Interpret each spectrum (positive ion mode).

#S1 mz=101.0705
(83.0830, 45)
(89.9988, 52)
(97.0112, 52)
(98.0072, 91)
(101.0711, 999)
Tentative composition C4H9N2O+. Observed at 783 s.

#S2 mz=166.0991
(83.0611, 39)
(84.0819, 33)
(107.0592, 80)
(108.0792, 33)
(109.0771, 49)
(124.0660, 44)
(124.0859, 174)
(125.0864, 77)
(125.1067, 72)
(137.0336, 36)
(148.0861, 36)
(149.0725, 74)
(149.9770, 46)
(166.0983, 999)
Tentative composition C8H12N3O+. A better scan would help confirm this. Estimated probability 0.67. Observed at 794 s.
Annotated peaks: 166.0983 precursor; 148.0861 C8H10N3+ loss of H2O; 124.0859 C6H10N3+ loss of C2H2O; 109.0771 C6H9N2+ loss of C2H3NO; 108.0792 C7H10N+ loss of CH2N2O; 107.0592 C6H7N2+ loss of C2H5NO; 84.0819 C5H10N+ loss of C3H2N2O; 83.0611 C4H7N2+ loss of C4H5NO

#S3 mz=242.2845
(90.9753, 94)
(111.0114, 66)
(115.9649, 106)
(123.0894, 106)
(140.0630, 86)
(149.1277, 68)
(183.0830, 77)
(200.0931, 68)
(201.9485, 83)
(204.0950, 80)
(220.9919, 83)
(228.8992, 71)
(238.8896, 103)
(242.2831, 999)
Tentative composition C16H36N+. Observed at 804 s.

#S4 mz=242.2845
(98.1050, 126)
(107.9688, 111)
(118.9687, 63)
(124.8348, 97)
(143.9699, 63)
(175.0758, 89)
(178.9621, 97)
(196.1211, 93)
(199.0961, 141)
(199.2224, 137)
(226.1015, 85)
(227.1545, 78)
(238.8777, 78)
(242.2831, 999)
Tentative composition C16H36N+. Observed at 803 s.

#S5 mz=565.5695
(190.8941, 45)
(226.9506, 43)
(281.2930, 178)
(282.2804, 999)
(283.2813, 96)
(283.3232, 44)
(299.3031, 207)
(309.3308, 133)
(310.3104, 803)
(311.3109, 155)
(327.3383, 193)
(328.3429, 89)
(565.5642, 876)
Likely N-[2-(hexadecanoylamino)ethyl]octadecanamide, CCCCCCCCCCCCCCCCCC(=O)NCCNC(=O)CCCCCCCCCCCCCCC or a close isomer (C36H72N2O2, [M+H]+). Estimated probability 0.72. Observed at 785 s.
Candidates for C36H72N2O2 [M+H]+, with the chance of each: N-[2-(hexadecanoylamino)ethyl]octadecanamide, CCCCCCCCCCCCCCCCCC(=O)NCCNC(=O)CCCCCCCCCCCCCCC, p=0.72; something else, p=0.28
Annotated peaks: 565.5642 precursor; 327.3383 C20H43N2O+; 310.3104 C20H40NO+; 299.3031 C18H39N2O+; 282.2804 C18H36NO+; 281.2930 C18H37N2+

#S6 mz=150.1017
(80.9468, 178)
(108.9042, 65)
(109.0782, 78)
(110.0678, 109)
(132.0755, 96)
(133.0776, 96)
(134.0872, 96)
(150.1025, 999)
Ion formula C8H12N3+; adduct and structure open. A better scan would help confirm this. Observed at 803 s.

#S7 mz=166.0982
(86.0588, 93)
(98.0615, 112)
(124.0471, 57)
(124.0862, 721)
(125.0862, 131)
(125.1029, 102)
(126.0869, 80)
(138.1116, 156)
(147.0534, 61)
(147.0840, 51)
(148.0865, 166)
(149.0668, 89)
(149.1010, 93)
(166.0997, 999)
Mass differences fit H2O to 148.0865. Low-mass fragments fit 86.0588 C4H8NO+. Candidate ion formulas, none certain: C8H12N3O+, score 0.45. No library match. Observed at 786 s.

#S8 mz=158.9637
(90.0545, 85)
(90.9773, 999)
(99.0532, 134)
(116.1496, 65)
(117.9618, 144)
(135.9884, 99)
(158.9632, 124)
Reads as inorganic or metal-containing ion. A better scan would help confirm this. Estimated probability 0.75. Observed at 792 s.

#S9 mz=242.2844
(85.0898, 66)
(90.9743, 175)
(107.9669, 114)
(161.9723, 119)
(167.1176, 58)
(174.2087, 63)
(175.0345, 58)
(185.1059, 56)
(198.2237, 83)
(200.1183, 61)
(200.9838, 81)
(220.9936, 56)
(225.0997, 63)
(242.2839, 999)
Tentative composition C16H36N+. A better scan would help confirm this. Observed at 800 s.

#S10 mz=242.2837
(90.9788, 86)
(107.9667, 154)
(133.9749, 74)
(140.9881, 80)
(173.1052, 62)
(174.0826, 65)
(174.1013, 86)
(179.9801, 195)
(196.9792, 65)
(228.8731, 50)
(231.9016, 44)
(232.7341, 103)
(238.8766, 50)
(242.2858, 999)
Tentative composition C16H36N+. Observed at 806 s.

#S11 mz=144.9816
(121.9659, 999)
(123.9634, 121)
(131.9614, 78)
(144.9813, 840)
Reads as inorganic or metal-containing ion. Estimated probability 0.80. Observed at 786 s.

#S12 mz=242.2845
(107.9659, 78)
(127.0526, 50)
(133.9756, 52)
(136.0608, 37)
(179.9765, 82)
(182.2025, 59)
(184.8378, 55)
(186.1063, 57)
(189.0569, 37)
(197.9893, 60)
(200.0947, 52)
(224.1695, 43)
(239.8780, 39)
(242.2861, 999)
Tentative composition C16H36N+. Observed at 802 s.

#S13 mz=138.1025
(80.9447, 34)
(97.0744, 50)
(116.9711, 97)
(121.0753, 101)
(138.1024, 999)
Ion formula C7H12N3+; adduct and structure open. Observed at 788 s.

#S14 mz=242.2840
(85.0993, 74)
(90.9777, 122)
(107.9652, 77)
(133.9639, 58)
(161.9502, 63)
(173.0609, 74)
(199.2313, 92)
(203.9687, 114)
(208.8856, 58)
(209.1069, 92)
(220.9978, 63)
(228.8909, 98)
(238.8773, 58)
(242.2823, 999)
Tentative composition C16H36N+. Observed at 787 s.

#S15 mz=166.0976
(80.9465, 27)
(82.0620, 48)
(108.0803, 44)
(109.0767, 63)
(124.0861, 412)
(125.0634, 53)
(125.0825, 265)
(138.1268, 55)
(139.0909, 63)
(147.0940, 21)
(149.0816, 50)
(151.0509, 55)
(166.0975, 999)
C8H12N3O+; most likely C8H11N3O as [M+H]+. No structure assigned. A better scan would help confirm this. Estimated probability 0.80. Observed at 800 s.
Candidates for C8H11N3O [M+H]+, with the chance of each: N-(2,5-dimethylpyrimidin-4-yl)acetamide, CC(=O)Nc1nc(C)ncc1C (in silico), p=0.07; CC(=O)Nc1cnc(C)nc1C (in silico), p=0.03; CC(=O)Nc1nc(C)cnc1C (in silico), p=0.03; something else, p=0.87
Annotated peaks: 166.0975 precursor; 124.0861 C6H10N3+ loss of C2H2O; 109.0767 C6H9N2+ loss of C2H3NO; 108.0803 C7H10N+ loss of CH2N2O

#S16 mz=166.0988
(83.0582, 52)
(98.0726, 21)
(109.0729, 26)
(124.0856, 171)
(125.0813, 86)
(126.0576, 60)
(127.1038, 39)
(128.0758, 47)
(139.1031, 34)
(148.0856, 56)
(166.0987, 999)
Tentative composition C8H12N3O+. A better scan would help confirm this. Observed at 793 s.

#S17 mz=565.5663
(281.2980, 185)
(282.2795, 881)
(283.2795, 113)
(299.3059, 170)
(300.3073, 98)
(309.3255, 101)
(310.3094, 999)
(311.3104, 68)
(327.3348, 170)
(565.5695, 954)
Likely N-[2-(hexadecanoylamino)ethyl]octadecanamide, CCCCCCCCCCCCCCCCCC(=O)NCCNC(=O)CCCCCCCCCCCCCCC or a close isomer (C36H72N2O2, [M+H]+). Estimated probability 0.72. Observed at 786 s.
Candidates for C36H72N2O2 [M+H]+, with the chance of each: N-[2-(hexadecanoylamino)ethyl]octadecanamide, CCCCCCCCCCCCCCCCCC(=O)NCCNC(=O)CCCCCCCCCCCCCCC, p=0.72; something else, p=0.28
Annotated peaks: 565.5695 precursor; 327.3348 C20H43N2O+; 310.3094 C20H40NO+; 309.3255 C20H41N2+; 299.3059 C18H39N2O+; 282.2795 C18H36NO+

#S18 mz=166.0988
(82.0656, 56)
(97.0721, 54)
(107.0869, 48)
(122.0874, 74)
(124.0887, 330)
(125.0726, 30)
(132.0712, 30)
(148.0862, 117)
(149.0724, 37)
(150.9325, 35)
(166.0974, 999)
Tentative composition C8H12N3O+. A better scan would help confirm this. Observed at 799 s.

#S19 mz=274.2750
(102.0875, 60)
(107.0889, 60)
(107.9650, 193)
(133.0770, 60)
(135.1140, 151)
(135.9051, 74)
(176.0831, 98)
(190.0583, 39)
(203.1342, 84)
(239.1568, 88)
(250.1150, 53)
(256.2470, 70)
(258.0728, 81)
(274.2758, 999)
Tentative composition C16H36NO2+. A better scan would help confirm this. Observed at 801 s.

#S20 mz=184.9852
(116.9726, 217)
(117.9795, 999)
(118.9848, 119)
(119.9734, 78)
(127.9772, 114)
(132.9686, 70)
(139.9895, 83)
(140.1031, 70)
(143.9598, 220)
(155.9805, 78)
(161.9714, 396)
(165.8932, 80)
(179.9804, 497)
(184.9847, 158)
Reads as inorganic or metal-containing ion. Estimated probability 0.80. Observed at 808 s.

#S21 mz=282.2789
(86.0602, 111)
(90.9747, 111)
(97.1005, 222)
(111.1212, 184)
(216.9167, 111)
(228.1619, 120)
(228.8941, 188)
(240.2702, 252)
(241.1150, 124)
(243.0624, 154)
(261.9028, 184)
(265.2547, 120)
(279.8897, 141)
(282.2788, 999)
Tentative composition C18H36NO+. Some main peaks are unassigned, so the spectrum may be mixed. Observed at 808 s.

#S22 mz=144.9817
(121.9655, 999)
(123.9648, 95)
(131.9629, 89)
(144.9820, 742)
Reads as inorganic or metal-containing ion. Estimated probability 0.80. Observed at 784 s.

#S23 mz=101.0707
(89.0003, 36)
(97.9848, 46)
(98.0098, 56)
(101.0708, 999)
Tentative composition C4H9N2O+. Observed at 785 s.

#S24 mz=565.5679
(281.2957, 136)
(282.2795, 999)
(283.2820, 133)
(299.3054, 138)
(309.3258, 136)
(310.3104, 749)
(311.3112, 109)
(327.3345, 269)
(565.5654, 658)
Likely N-[2-(hexadecanoylamino)ethyl]octadecanamide, CCCCCCCCCCCCCCCCCC(=O)NCCNC(=O)CCCCCCCCCCCCCCC or a close isomer (C36H72N2O2, [M+H]+). Estimated probability 0.72. Observed at 787 s.
Candidates for C36H72N2O2 [M+H]+, with the chance of each: N-[2-(hexadecanoylamino)ethyl]octadecanamide, CCCCCCCCCCCCCCCCCC(=O)NCCNC(=O)CCCCCCCCCCCCCCC, p=0.72; something else, p=0.28
Annotated peaks: 565.5654 precursor; 327.3345 C20H43N2O+; 310.3104 C20H40NO+; 309.3258 C20H41N2+; 299.3054 C18H39N2O+; 282.2795 C18H36NO+; 281.2957 C18H37N2+

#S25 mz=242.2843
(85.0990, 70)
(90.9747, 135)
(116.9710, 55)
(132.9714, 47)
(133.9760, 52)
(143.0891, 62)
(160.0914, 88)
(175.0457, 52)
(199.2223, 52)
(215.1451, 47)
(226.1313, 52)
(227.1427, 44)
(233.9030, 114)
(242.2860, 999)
Tentative composition C16H36N+. Observed at 792 s.

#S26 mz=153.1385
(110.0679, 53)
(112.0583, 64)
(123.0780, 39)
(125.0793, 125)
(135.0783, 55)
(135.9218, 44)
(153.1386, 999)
Tentative composition C9H17N2+. A better scan would help confirm this. Observed at 796 s.

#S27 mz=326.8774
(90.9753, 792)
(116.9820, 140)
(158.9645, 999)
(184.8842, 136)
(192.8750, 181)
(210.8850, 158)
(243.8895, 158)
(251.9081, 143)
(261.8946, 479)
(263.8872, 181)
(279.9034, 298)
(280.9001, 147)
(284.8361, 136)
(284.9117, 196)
Reads as inorganic or metal-containing ion. A better scan would help confirm this. Estimated probability 0.78. Observed at 808 s.

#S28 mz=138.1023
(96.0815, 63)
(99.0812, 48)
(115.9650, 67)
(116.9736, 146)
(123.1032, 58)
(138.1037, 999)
Tentative composition C7H12N3+. Observed at 790 s.

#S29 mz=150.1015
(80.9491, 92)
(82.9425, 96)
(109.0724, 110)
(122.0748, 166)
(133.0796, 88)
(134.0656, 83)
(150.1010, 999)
Tentative composition C8H12N3+. A better scan would help confirm this. Observed at 796 s.

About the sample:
Species: Citrus sinensis
Acquired on: maXis 4G
Preparation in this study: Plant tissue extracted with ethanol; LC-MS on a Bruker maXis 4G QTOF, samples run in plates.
Material: Roots
Hlb disease rating: 3
Genotype: rootstock: 897 (Cleo x Flying Dragon Trifoliate)
Strain: Ruby Red
Health: Sick
Study: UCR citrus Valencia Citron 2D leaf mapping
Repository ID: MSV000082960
